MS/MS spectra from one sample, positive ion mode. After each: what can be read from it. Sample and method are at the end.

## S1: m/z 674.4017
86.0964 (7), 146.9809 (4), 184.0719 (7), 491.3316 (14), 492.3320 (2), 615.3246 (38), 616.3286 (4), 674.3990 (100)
The ion is C32H62NNaO10P+. Likely class: Glycerophospholipids.
Peaks:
  86.0964: C5H12N+
  146.9809: C2H5NaO4P+
  491.3316: C27H48NaO6+ (loss of C5H14NO4P)
  615.3246: C29H53NaO10P+ (loss of C3H9N)
  674.3990: precursor

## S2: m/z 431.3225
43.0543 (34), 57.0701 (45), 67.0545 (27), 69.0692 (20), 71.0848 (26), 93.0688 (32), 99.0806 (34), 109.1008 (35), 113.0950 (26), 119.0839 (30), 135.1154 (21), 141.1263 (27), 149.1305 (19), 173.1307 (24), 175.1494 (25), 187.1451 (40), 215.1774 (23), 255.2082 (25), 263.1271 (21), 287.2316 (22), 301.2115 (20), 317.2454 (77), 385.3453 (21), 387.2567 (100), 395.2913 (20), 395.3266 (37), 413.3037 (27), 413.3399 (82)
Low-mass fragments fit 109.1008 C8H13+, 99.0806 C6H11O+, 71.0848 C5H11+, 69.0692 C5H9+, 67.0545 C5H7+, 57.0701 C4H9+, 43.0543 C3H7+.

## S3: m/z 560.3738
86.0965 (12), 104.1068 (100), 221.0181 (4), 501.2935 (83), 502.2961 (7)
Low-mass fragments fit 104.1068 C5H14NO+, 86.0965 C5H12N+.

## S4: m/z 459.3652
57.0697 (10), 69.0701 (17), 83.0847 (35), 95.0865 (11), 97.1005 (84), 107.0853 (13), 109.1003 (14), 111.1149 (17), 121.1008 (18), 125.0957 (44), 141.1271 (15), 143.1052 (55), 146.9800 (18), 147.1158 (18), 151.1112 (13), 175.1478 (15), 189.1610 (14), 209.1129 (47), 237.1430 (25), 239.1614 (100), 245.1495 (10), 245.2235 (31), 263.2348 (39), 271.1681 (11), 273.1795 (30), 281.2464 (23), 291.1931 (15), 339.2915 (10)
Low-mass fragments fit 151.1112 C10H15O+, 141.1271 C9H17O+, 125.0957 C8H13O+, 121.1008 C9H13+, 109.1003 C8H13+, 107.0853 C8H11+, 97.1005 C7H13+, 83.0847 C6H11+, 69.0701 C5H9+, 57.0697 C4H9+.

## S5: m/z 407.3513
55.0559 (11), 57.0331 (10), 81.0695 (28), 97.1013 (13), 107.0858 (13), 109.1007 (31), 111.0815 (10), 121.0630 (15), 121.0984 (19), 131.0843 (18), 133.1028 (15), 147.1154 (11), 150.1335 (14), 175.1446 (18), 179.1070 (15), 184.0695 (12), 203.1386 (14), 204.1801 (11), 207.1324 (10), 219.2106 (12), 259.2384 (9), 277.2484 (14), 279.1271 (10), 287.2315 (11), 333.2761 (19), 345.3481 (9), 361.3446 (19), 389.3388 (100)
Tentative composition C26H47O3+.

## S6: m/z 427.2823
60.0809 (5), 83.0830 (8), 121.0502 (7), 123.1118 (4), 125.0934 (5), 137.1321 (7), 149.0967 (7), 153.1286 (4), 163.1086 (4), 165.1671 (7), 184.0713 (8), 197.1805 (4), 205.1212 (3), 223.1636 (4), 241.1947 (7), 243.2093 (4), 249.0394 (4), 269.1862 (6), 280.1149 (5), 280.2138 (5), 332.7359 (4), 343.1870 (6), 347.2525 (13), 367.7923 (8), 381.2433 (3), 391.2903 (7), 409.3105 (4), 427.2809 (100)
Low-mass fragments fit 137.1321 C10H17+, 60.0809 C3H10N+.

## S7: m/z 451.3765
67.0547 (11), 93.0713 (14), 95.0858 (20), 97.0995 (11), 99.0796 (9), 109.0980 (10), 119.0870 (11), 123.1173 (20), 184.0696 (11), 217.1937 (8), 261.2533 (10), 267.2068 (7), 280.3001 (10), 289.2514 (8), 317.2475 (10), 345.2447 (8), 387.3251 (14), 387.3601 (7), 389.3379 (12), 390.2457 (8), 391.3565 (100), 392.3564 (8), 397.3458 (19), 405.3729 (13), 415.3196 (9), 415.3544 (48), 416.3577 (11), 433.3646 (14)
Tentative composition C28H51O4+.
Peaks:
  67.0547: C5H7+
  95.0858: C7H11+
  99.0796: C6H11O+
  123.1173: C9H15+
  217.1937: C16H25+
  289.2514: C20H33O+ (loss of C8H18O3)
  387.3251: C26H43O2+ (loss of C2H8O2)
  387.3601: C27H47O+ (loss of CH2O2 + H2O)
  391.3565: C26H47O2+ (loss of C2H4O2)
  397.3458: C28H45O+ (loss of 3 H2O)
  405.3729: C27H49O2+ (loss of CH2O2)
  415.3544: C28H47O2+ (loss of 2 H2O)

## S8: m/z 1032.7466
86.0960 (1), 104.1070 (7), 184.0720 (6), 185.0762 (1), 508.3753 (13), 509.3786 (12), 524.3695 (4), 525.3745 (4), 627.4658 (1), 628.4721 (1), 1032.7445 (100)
Low-mass fragments fit 104.1070 C5H14NO+, 86.0960 C5H12N+.

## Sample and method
Species: Homo sapiens
Instrument: 6545 Q-TOF LC/MS
Title: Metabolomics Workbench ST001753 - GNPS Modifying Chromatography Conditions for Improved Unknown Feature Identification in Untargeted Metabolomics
